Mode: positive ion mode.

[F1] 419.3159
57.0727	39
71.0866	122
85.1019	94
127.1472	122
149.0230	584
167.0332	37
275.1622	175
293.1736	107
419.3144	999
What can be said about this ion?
Likely Diisononyl phthalate, CC(C)CCCCCCOC(=O)c1ccccc1C(=O)OCCCCCCC(C)C or a close isomer (C26H42O4, [M+H]+). Confidence 0.76. Elutes at 4.7 min.
Possible structures for C26H42O4 [M+H]+ (probability): 0.76 Diisononyl phthalate, CC(C)CCCCCCOC(=O)c1ccccc1C(=O)OCCCCCCC(C)C; 0.08 Bis(3,5,5-trimethylhexyl) phthalate, CC(CCOC(=O)c1ccccc1C(=O)OCCC(C)CC(C)(C)C)CC(C)(C)C; 0.16 none of these
Annotated peaks: 71.0866 = C5H11+; 85.1019 = C6H13+; 127.1472 = C9H19+; 149.0230 = C8H5O3+; 167.0332 = C8H7O4+; 275.1622 = C17H23O3+; 293.1736 = C17H25O4+; 419.3144 = C26H43O4+ (precursor)

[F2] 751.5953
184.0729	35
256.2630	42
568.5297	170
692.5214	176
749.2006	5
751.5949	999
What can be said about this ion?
A weak lead: SM 35:0;O4, C40H83N2O8P, [M+H]+. Confidence 0.57. Elutes at 4.7 min.
Annotated peaks: 184.0729 = C5H15NO4P+; 256.2630 = C16H34NO+; 568.5297 = C35H70NO4+; 692.5214 = C37H75NO8P+ (C3H9N lost); 751.5949 = C40H84N2O8P+ (precursor)

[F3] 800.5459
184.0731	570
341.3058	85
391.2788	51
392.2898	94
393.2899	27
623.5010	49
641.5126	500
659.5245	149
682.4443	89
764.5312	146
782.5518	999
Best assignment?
Best ion formula, uncertain: C43H79NO10P+. This scan alone may not settle the call. Confidence 0.66. Elutes at 4.7 min.
Annotated peaks: 184.0731 = C5H15NO4P+; 341.3058 = C21H41O3+; 392.2898 = C20H43NO4P+; 659.5245 = C41H71O6+; 682.4443 = C37H65NO8P+

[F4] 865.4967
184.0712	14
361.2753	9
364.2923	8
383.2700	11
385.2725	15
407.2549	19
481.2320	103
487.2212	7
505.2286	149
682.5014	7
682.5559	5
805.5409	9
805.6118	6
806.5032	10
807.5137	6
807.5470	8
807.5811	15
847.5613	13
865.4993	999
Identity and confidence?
Best ion formula, uncertain: C48H75NaO10P+. Elutes at 4.7 min.
Annotated peaks: 361.2753 = C23H37O3+; 505.2286 = C25H39NaO7P+; 865.4993 = C48H75NaO10P+ (precursor)

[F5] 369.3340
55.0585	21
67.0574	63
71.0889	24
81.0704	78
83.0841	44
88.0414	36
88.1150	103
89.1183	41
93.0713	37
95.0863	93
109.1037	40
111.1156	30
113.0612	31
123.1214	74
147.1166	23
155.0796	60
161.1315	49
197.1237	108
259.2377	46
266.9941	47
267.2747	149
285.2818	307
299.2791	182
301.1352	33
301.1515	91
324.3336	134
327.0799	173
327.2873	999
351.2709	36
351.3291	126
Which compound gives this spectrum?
Neutral losses: C3H6 to 327.2873. By mass alone: 95.0863 C7H11+, 81.0704 C6H9+. Formula: undetermined. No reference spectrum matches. Elutes at 4.8 min.

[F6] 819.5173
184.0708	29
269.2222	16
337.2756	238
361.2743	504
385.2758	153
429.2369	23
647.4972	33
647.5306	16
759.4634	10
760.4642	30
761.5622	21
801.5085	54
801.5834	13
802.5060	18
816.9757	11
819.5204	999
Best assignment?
C46H76O10P+; most likely C46H75O10P as [M+H]+. No structure assigned. Confidence 0.87. Elutes at 4.8 min.
Annotated peaks: 337.2756 = C21H37O3+; 361.2743 = C23H37O3+; 385.2758 = C25H37O3+; 801.5085 = C46H74O9P+ (H2O lost); 819.5204 = C46H76O10P+ (precursor)

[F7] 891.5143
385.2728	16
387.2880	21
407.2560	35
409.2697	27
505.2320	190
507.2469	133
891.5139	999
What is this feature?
Best ion formula, uncertain: C50H77NaO10P+. Elutes at 4.8 min.

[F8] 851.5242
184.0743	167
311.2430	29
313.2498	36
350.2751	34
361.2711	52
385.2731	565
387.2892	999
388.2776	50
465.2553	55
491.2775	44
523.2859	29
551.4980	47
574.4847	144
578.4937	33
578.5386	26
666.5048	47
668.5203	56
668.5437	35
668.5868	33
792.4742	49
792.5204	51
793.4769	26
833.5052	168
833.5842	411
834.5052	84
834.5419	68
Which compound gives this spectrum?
Best ion formula, uncertain: C50H76O9P+. Elutes at 4.8 min.
Annotated peaks: 361.2711 = C23H37O3+; 387.2892 = C25H39O3+; 833.5052 = C50H74O8P+ (H2O lost)

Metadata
Source: Mus musculus
Method: QTOF positive mode
Material: macrophages
Genotype: RAGE knockout
Project: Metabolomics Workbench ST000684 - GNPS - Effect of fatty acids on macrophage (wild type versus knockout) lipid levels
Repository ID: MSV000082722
